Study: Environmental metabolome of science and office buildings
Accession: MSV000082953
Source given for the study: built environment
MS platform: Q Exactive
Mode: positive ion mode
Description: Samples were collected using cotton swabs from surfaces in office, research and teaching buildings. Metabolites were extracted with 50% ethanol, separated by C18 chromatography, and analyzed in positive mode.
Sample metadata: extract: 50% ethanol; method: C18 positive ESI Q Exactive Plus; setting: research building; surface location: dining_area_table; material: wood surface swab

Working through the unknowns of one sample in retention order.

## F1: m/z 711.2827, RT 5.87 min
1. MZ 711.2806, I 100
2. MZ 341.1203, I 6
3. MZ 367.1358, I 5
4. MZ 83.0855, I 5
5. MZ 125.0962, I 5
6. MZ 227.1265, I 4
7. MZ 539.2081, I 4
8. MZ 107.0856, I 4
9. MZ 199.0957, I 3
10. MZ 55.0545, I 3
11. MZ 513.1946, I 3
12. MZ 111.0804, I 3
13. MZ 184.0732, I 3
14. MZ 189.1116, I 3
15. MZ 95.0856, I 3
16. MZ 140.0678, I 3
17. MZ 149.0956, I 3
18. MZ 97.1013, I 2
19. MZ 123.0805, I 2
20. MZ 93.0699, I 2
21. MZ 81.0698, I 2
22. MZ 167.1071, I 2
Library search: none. No formula scored well. Fragments with one fitting formula: 167.1071 C10H15O2+, 149.0956 C10H13O+, 125.0962 C8H13O+, 123.0805 C8H11O+, 111.0804 C7H11O+, 107.0856 C8H11+, 97.1013 C7H13+, 95.0856 C7H11+, 93.0699 C7H9+, 83.0855 C6H11+, 81.0698 C6H9+, 55.0545 C4H7+.

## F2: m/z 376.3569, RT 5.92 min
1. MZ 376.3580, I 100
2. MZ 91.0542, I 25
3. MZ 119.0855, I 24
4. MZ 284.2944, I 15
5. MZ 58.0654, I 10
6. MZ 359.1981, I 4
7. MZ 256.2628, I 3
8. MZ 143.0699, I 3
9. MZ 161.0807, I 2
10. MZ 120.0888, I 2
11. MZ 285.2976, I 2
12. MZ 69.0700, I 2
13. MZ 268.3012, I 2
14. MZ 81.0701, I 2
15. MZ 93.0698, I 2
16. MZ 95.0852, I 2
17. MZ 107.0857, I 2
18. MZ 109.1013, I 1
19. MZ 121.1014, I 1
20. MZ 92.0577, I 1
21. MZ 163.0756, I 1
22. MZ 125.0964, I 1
C25H46NO+; most likely C25H46NO as [M]+. No structure assigned.
Possible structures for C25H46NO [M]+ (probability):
C[N+](C)(CCCCCCCCCCCCCCCCO)Cc1ccccc1 (in silico) (0.17)
not listed (0.83)
Fragment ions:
58.0654 C3H8N+
69.0700 C5H9+
81.0701 C6H9+
91.0542 C7H7+
93.0698 C7H9+
95.0852 C7H11+
107.0857 C8H11+
109.1013 C8H13+
119.0855 C9H11+
121.1014 C9H13+
125.0964 C8H13O+
256.2628 C16H34NO+ (loss of C9H12)
284.2944 C18H38NO+ (loss of C7H8)
376.3580 C25H46NO+ precursor

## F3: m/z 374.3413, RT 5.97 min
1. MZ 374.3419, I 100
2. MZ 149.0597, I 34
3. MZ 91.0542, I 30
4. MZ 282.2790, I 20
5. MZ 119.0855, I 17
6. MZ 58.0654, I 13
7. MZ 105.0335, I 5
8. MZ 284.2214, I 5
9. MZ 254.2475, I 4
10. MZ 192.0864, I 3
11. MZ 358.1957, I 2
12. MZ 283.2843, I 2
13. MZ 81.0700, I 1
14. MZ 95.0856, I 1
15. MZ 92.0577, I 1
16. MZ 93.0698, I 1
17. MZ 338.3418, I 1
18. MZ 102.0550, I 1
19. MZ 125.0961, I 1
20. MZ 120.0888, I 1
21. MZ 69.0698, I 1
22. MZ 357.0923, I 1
C25H44NO+; most likely C25H44NO as [M]+. No structure assigned. Class: Benzene and substituted derivatives.
Possible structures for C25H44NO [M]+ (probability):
CC(=O)CCCCCCCCCCCCCC[N+](C)(C)Cc1ccccc1 (in silico) (0.14)
not listed (0.86)
Fragment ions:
58.0654 C3H8N+
91.0542 C7H7+
105.0335 C7H5O+
119.0855 C9H11+
254.2475 C16H32NO+ (loss of C9H12)
282.2790 C18H36NO+ (loss of C7H8)
374.3419 C25H44NO+ precursor
